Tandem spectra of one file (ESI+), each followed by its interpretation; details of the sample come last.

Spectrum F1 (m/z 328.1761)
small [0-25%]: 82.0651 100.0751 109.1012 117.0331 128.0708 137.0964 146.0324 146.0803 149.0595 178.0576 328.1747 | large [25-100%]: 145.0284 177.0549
Tentative formulas, best first: C16H26NO6+ (75% of fragment height). Assuming C16H26NO6+: main product ions: 177.0549 C10H9O3+, 149.0595 C9H9O2+, 145.0284 C9H5O2+, 137.0964 C9H13O+, 117.0331 C8H5O+. RT 3.8 min.

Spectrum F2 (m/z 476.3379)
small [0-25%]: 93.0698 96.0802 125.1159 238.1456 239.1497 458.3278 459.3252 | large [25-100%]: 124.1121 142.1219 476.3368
Likely formula C28H45NO5 ([M+H]+, ion C28H46NO5+). RT 4.6 min.
Peak formulas, by exact mass: 93.0698 C7H9+ | 124.1121 C8H14N+ | 142.1219 C8H16NO+ | 458.3278 C28H44NO4+ (H2O lost) | 476.3368 C28H46NO5+ (precursor)

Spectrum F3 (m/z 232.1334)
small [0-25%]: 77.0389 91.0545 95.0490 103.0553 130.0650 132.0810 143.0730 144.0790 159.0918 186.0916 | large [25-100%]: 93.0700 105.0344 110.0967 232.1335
[M+H]+ of C14H17NO2; best candidate, uncertain: [(1R,5S)-8-azabicyclo[3.2.1]octan-3-yl] benzoate, O=C(OC1CC2CCC(C1)N2)c1ccccc1. RT 3.7 min.
Chance of each structure for C14H17NO2 [M+H]+: [(1R,5S)-8-azabicyclo[3.2.1]octan-3-yl] benzoate, O=C(OC1CC2CCC(C1)N2)c1ccccc1: 0.66 | none of these: 0.34
Peak formulas, by exact mass: 77.0389 C6H5+ | 91.0545 C7H7+ | 93.0700 C7H9+ | 95.0490 C6H7O+ | 105.0344 C7H5O+ | 110.0967 C7H12N+ | 130.0650 C9H8N+ | 132.0810 C9H10N+ | 143.0730 C10H9N+• | 186.0916 C12H12NO+ (C2H6O lost) | 232.1335 C14H18NO2+ (precursor)

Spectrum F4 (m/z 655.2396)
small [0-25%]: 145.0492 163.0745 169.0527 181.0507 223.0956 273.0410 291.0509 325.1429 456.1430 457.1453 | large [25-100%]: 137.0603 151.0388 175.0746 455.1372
Ion formula probably C34H39O13+. RT 4.2 min.
Peak formulas, by exact mass: 137.0603 C8H9O2+ | 145.0492 C6H9O4+ | 151.0388 C8H7O3+ | 163.0745 C10H11O2+ | 175.0746 C11H11O2+ | 223.0956 C12H15O4+ | 291.0509 C14H11O7+ | 325.1429 C20H21O4+

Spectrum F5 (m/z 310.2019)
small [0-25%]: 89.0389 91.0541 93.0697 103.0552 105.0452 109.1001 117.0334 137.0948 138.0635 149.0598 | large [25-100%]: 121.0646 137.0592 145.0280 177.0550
Likely formula C17H24O4 ([M+NH4]+, ion C17H28NO4+). RT 4.4 min.
Chance of each structure for C17H24O4 [M+NH4]+: Gingerdione, CCCCCC(=O)CC(=O)CCc1ccc(O)c(OC)c1: 0.23 | 6-Hydroxyshogaol, CCCCC(O)C=CC(=O)CCc1ccc(O)c(OC)c1: 0.05 | none of these: 0.72
Peak formulas, by exact mass: 93.0697 C7H9+ | 103.0552 C8H7+ | 117.0334 C8H5O+ | 121.0646 C8H9O+ | 137.0592 C8H9O2+ | 145.0280 C9H5O2+ | 149.0598 C9H9O2+

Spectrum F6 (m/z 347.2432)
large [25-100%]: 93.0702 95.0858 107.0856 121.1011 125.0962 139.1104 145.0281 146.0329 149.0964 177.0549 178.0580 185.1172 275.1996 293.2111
Ion formula C18H35O6+; adduct and structure open. Class: Fatty Acyls. RT 4.5 min.
Peak formulas, by exact mass: 93.0702 C7H9+ | 95.0858 C7H11+ | 107.0856 C8H11+ | 121.1011 C9H13+ | 125.0962 C8H13O+ | 149.0964 C10H13O+ | 185.1172 C10H17O3+ | 293.2111 C18H29O3+ (3 H2O lost)

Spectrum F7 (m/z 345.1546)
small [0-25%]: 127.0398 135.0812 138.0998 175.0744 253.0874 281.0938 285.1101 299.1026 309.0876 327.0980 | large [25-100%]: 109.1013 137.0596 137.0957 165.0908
Losses from the precursor: C6H12O6 to 165.0908. Fragments with one fitting formula: 137.0957 C9H13O+, 109.1013 C8H13+. RT 3.8 min.

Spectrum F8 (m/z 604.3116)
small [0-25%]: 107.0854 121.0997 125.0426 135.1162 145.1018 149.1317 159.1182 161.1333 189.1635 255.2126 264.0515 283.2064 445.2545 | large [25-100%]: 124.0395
Fragments with one fitting formula: 124.0395 C6H6NO2+, 107.0854 C8H11+. RT 5.1 min.

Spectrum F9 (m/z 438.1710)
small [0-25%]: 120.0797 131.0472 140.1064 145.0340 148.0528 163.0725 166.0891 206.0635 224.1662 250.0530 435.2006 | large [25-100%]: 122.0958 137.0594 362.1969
[M+H]+ of C21H23N7O2S; best candidate, uncertain: Pazopanib, Cc1ccc(Nc2nccc(N(C)c3ccc4c(C)n(C)nc4c3)n2)cc1S(N)(=O)=O. RT 3.9 min.
Peak formulas, by exact mass: 122.0958 C8H12N+ | 131.0472 C7H5N3+• | 137.0594 C8H9O2+ | 140.1064 C8H14NO+ | 163.0725 C6H7N6+ | 166.0891 C6H16NO2S+ | 206.0635 C11H12NOS+ | 362.1969 C21H24N5O+ (N2OS lost)

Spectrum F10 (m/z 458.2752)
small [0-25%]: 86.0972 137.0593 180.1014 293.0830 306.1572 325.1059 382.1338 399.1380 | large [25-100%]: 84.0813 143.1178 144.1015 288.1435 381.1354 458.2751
Ion formula probably C23H40NO8+. This scan alone may not settle the call. RT 4.0 min.
Peak formulas, by exact mass: 84.0813 C5H10N+ | 86.0972 C5H12N+ | 137.0593 C8H9O2+ | 144.1015 C7H14NO2+ | 180.1014 C10H14NO2+ | 288.1435 C13H22NO6+ | 458.2751 C23H40NO8+ (precursor)

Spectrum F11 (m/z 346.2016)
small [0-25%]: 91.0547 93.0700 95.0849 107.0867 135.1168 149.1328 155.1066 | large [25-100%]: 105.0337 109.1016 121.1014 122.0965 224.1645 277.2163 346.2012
Ion formula probably C20H28NO4+. RT 5.0 min.
Peak formulas, by exact mass: 91.0547 C7H7+ | 93.0700 C7H9+ | 95.0849 C7H11+ | 105.0337 C7H5O+ | 109.1016 C8H13+ | 121.1014 C9H13+ | 122.0965 C8H12N+ | 135.1168 C10H15+ | 149.1328 C11H17+ | 155.1066 C9H15O2+ | 224.1645 C13H22NO2+ | 346.2012 C20H28NO4+ (precursor)

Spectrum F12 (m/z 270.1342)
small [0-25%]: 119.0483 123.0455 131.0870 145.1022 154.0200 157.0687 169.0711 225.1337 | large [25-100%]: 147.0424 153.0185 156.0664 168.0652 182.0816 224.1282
Ion formula probably C13H20NO5+. RT 4.8 min.
Peak formulas, by exact mass: 119.0483 C8H7O+ | 153.0185 C7H5O4+ | 156.0664 C7H10NO3+ | 168.0652 C8H10NO3+ | 182.0816 C9H12NO3+ (C4H8O2 lost) | 224.1282 C12H18NO3+ (CH2O2 lost)

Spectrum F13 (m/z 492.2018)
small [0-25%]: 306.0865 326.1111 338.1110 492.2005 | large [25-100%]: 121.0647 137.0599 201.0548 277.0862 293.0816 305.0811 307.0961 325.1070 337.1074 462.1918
[M+H]+ of C28H29NO7; best candidate, uncertain: COc1cc(C2Oc3c(OC)cc(C=CC(=O)NCCc4ccc(O)cc4)cc3C2CO)ccc1O. Class: 2-arylbenzofuran flavonoids. RT 4.9 min.
Chance of each structure for C28H29NO7 [M+H]+: COc1cc(C2Oc3c(OC)cc(C=CC(=O)NCCc4ccc(O)cc4)cc3C2CO)ccc1O: 0.53 | none of these: 0.47
Peak formulas, by exact mass: 121.0647 C8H9O+ | 137.0599 C8H9O2+ | 201.0548 C12H9O3+ | 277.0862 C18H13O3+ | 293.0816 C18H13O4+ | 305.0811 C19H13O4+ | 307.0961 C19H15O4+ | 325.1070 C19H17O5+ | 337.1074 C20H17O5+ | 462.1918 C27H28NO6+ (CH2O lost) | 492.2005 C28H30NO7+ (precursor)

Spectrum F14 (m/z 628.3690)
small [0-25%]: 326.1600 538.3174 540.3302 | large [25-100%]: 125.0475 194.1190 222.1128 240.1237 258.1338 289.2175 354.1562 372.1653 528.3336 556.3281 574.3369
Losses from the precursor: 3 H2O to 574.3369. RT 4.7 min.

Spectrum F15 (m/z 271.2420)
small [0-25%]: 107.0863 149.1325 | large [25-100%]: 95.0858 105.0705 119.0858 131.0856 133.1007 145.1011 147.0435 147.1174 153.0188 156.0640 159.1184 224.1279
Ion formula C20H31+; adduct and structure open. RT 4.9 min.

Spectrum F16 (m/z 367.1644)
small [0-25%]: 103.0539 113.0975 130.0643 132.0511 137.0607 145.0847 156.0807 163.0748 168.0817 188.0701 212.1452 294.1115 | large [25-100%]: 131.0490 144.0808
Fragments with one fitting formula: 156.0807 C11H10N+, 144.0808 C10H10N+, 103.0539 C8H7+. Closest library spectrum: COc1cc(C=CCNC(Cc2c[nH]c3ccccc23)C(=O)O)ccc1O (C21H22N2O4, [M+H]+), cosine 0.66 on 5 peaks; too weak to name it. RT 4.1 min.

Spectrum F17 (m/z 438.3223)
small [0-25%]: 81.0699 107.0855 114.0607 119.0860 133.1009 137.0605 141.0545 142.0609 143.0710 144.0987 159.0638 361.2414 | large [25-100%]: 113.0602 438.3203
Ion formula probably C25H44NO5+. RT 4.5 min.
Peak formulas, by exact mass: 81.0699 C6H9+ | 107.0855 C8H11+ | 113.0602 C6H9O2+ | 119.0860 C9H11+ | 133.1009 C10H13+ | 137.0605 C8H9O2+ | 141.0545 C7H9O3+ | 143.0710 C7H11O3+ | 438.3203 C25H44NO5+ (precursor)

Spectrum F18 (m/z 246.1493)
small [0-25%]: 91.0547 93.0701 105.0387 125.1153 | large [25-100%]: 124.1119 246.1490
[M+H]+ of C15H19NO2; best candidate, uncertain: 3beta-Benzoyloxytropane, CN1C2CCC1CC(OC(=O)c1ccccc1)C2. Class: Benzene and substituted derivatives. RT 3.7 min.
Chance of each structure for C15H19NO2 [M+H]+: 3beta-Benzoyloxytropane, CN1C2CCC1CC(OC(=O)c1ccccc1)C2: 0.65 | none of these: 0.35
Peak formulas, by exact mass: 91.0547 C7H7+ | 93.0701 C7H9+ | 124.1119 C8H14N+ | 246.1490 C15H20NO2+ (precursor)

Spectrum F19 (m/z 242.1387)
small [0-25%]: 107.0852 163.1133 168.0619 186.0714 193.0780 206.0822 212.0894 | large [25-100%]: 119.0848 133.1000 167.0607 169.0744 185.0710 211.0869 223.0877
Ion formula C12H20NO4+; adduct and structure open. Another ion of the same compound would help confirm this. Much of the strong signal is not assigned to this ion. RT 4.7 min.

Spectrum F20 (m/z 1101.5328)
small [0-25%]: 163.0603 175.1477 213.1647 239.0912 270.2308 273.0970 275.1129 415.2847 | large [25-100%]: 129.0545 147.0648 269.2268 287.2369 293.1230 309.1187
[M+H]+ of C50H84O26; a weak lead is C=CC(C)(CCC=C(CO)CCC=C(C)CCC=C(C)COC1OC(COC2OC(C)C(O)C(O)C2O)C(OC2OC(C)C(O)C(O)C2O)C(O)C1O)OC1OC(CO)C(OC2OC(CO)C(O)C(O)C2O)C(O)C1O or something close to it. Class: Prenol lipids. RT 4.6 min.
Chance of each structure for C50H84O26 [M+H]+: C=CC(C)(CCC=C(CO)CCC=C(C)CCC=C(C)COC1OC(COC2OC(C)C(O)C(O)C2O)C(OC2OC(C)C(O)C(O)C2O)C(O)C1O)OC1OC(CO)C(OC2OC(CO)C(O)C(O)C2O)C(O)C1O: 0.08 | C=CC(C)(CCC=C(C)CCC=C(C)C(O)CC=C(C)COC1OC(COC2OC(C)C(O)C(O)C2O)C(OC2OC(C)C(O)C(O)C2O)C(O)C1O)OC1OC(CO)C(O)C(O)C1OC1OC(CO)C(O)C(O)C1O: 0.06 | Capsianoside III, C=CC(C)(CCC=C(C)CCC=C(C)CCC=C(C)COC1OC(CO)C(O)C(O)C1OC1OC(COC2OC(C)C(O)C(O)C2O)C(O)C(O)C1O)OC1OC(CO)C(O)C(O)C1OC1OC(CO)C(O)C(O)C1O: 0.03 | none of these: 0.83
Peak formulas, by exact mass: 129.0545 C6H9O3+ | 147.0648 C6H11O4+ | 163.0603 C6H11O5+ | 175.1477 C13H19+ | 213.1647 C16H21+ | 239.0912 C12H15O5+ | 269.2268 C20H29+ | 273.0970 C12H17O7+ | 275.1129 C12H19O7+ | 287.2369 C20H31O+ | 293.1230 C12H21O8+ | 309.1187 C12H21O9+ | 415.2847 C26H39O4+

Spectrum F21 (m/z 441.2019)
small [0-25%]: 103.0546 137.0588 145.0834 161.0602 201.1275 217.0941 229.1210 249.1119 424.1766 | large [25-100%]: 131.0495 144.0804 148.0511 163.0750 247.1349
Fragments with one fitting formula: 144.0804 C10H10N+, 103.0546 C8H7+. RT 3.8 min.

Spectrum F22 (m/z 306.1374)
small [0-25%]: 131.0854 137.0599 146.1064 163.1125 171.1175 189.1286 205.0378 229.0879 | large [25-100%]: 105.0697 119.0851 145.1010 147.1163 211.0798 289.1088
Ion formula C13H24NO5S+; adduct and structure open. This scan alone may not settle the call. RT 3.8 min.
Peak formulas, by exact mass: 105.0697 C8H9+ | 119.0851 C9H11+ | 131.0854 C10H11+ | 137.0599 C8H9O2+ | 145.1010 C11H13+ | 147.1163 C11H15+ | 163.1125 C11H15O+

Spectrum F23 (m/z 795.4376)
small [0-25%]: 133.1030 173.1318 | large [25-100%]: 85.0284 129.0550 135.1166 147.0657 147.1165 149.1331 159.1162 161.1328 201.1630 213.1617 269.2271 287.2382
Fragments with one fitting formula: 161.1328 C12H17+, 147.1165 C11H15+, 135.1166 C10H15+, 129.0550 C6H9O3+, 85.0284 C4H5O2+. RT 4.5 min.

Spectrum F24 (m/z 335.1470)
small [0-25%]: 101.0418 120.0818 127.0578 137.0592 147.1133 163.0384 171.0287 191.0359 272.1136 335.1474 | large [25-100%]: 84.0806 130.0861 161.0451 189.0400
[M+H]+ of C14H26N2O3S2; best candidate, uncertain: Lipoyllysine, NC(CCCCNC(=O)CCCCC1CCSS1)C(=O)O. Class: Dithiolanes. RT 3.8 min.
Chance of each structure for C14H26N2O3S2 [M+H]+: Lipoyllysine, NC(CCCCNC(=O)CCCCC1CCSS1)C(=O)O: 0.54 | none of these: 0.46
Peak formulas, by exact mass: 84.0806 C5H10N+ | 101.0418 C5H9S+ | 127.0578 C7H11S+ | 130.0861 C6H12NO2+ | 137.0592 C8H9O2+ | 147.1133 C6H15N2O2+ | 161.0451 C7H13S2+ | 163.0384 C9H7O3+ | 189.0400 C8H13OS2+ | 272.1136 C13H22NOS2+ (CH5NO2 lost) | 335.1474 C14H27N2O3S2+ (precursor)

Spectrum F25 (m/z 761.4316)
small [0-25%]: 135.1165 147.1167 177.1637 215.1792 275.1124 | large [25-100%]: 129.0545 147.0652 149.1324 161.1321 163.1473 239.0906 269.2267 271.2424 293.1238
Fragments with one fitting formula: 161.1321 C12H17+, 149.1324 C11H17+, 147.1167 C11H15+, 147.0652 C6H11O4+, 135.1165 C10H15+, 129.0545 C6H9O3+. RT 4.9 min.

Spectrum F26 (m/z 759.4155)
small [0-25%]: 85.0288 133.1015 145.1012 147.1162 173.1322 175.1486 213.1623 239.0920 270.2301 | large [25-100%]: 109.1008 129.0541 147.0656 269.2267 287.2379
Likely formula C38H62O15 ([M+H]+, ion C38H63O15+). Class: Prenol lipids. RT 4.7 min.
Peak formulas, by exact mass: 85.0288 C4H5O2+ | 109.1008 C8H13+ | 129.0541 C6H9O3+ | 133.1015 C10H13+ | 145.1012 C11H13+ | 147.0656 C6H11O4+ | 147.1162 C11H15+ | 173.1322 C13H17+ | 175.1486 C13H19+ | 239.0920 C12H15O5+ | 269.2267 C20H29+ | 287.2379 C20H31O+

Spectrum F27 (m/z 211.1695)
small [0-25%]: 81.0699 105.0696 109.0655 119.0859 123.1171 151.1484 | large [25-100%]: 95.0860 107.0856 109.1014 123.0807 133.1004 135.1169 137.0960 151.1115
Likely formula C13H22O2 ([M+H]+, ion C13H23O2+). RT 4.6 min.
Peak formulas, by exact mass: 81.0699 C6H9+ | 95.0860 C7H11+ | 105.0696 C8H9+ | 107.0856 C8H11+ | 109.0655 C7H9O+ | 109.1014 C8H13+ | 123.0807 C8H11O+ (C5H12O lost) | 123.1171 C9H15+ (C4H8O2 lost) | 133.1004 C10H13+ (C3H10O2 lost) | 135.1169 C10H15+ (C3H8O2 lost) | 137.0960 C9H13O+ (C4H10O lost) | 151.1115 C10H15O+ (C3H8O lost) | 151.1484 C11H19+ (C2H4O2 lost)

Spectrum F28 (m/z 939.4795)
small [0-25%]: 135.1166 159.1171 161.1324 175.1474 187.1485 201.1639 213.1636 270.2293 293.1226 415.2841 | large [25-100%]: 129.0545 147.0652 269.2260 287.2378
Fragments with one fitting formula: 161.1324 C12H17+, 159.1171 C12H15+, 147.0652 C6H11O4+, 135.1166 C10H15+, 129.0545 C6H9O3+. RT 4.7 min.

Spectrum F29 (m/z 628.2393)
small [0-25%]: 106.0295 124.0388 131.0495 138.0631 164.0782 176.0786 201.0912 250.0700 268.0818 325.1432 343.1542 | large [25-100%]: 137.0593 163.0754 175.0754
Likely formula C32H37NO12 ([M+H]+, ion C32H38NO12+). RT 3.9 min.
Peak formulas, by exact mass: 106.0295 C6H4NO+ | 124.0388 C6H6NO2+ | 137.0593 C8H9O2+ | 163.0754 C10H11O2+ | 175.0754 C11H11O2+ | 201.0912 C13H13O2+ | 268.0818 C12H14NO6+ | 325.1432 C20H21O4+ | 343.1542 C20H23O5+

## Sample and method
Source given for the study: food metagenome
Mass spectrometer: maXis
Material: food
Method: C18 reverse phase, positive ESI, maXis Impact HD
Extract: ethanol-water
Title: GFOP - Food - Plate1-26;28
Keywords: Food, Global FoodOmics, GFOP, Beverage
